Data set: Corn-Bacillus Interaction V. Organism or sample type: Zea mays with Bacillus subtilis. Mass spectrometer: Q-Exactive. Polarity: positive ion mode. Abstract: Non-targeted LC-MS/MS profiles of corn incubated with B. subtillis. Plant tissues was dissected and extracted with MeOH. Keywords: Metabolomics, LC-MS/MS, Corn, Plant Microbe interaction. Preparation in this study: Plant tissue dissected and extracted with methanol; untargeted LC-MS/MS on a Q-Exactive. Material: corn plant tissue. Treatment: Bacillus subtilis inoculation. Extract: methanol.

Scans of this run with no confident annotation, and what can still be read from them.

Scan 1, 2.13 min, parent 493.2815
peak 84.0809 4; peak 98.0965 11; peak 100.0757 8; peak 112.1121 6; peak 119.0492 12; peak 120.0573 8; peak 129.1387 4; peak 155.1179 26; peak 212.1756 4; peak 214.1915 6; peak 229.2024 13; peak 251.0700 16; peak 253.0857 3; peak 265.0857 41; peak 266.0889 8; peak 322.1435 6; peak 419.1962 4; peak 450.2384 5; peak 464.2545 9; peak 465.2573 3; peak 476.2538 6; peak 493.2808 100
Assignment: Precursor loses NH3 to 476.2538. [M+H]+ of C28H36N4O4; a weak lead is O=C1C2c3cc(ccc3OC2c2ccc(O)cc2)C2CC(O)=NCCCN1CCCCNCCCN2 or something close to it.
Chance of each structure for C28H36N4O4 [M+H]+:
- 35% O=C1C2c3cc(ccc3OC2c2ccc(O)cc2)C2CC(O)=NCCCN1CCCCNCCCN2
- 12% O=C1CC2NCCCNCCCCN(CCCN1)C(=O)C=Cc1ccc(O)c(c1)Oc1ccc2cc1
- 11% O=C1CC2NCCCNCCCCN(CCCN1)C(=O)C1c3c(cccc32)OC1c1ccc(O)cc1
- 6% O=C1CC2NCCCCNCCCN(CCCN1)C(=O)C1c3cc2ccc3OC1c1ccc(O)cc1
- 36% none of these

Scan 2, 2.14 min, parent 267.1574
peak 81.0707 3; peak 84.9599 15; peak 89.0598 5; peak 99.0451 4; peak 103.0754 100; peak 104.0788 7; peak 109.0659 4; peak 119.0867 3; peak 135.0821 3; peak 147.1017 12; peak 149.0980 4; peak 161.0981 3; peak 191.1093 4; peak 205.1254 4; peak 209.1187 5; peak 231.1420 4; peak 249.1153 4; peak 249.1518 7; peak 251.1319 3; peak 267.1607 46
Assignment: Ion formula probably C13H24NaO4+. The call may need more than this one scan.
Chance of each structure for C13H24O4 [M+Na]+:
- 16% Brassylic acid, O=C(O)CCCCCCCCCCCC(=O)O
- 84% none of these

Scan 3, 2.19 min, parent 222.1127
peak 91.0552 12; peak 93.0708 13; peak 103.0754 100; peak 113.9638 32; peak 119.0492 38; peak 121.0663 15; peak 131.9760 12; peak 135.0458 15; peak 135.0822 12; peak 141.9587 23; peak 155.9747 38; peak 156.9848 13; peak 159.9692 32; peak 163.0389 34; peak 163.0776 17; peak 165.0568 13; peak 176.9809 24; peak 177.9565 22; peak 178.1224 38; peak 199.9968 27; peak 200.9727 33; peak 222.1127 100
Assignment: Precursor loses CO2 to 178.1224, C3H9N to 163.0389, C5H7NO3 to 93.0708. Peaks explained: 178.1224 C11H16NO+, 163.0389 C9H7O3+, 119.0492 C8H7O+, 103.0754 C5H11O2+, 93.0708 C7H9+, 91.0552 C7H7+. Ion formula probably C12H16NO3+.
